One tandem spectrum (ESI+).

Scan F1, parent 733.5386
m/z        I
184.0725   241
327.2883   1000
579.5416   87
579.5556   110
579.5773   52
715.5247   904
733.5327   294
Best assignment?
Mass differences fit H2O to 715.5247. Formula candidates: C42H73N2O8+, score 0.14. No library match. tR 385 s.

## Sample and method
Method: positive mode QTOF
Run type: standard
Material: lipid standards
Project: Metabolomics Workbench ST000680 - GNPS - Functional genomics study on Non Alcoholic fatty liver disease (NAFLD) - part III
Keywords: Metabolomics Workbench, ST000680, MS analysis
MassIVE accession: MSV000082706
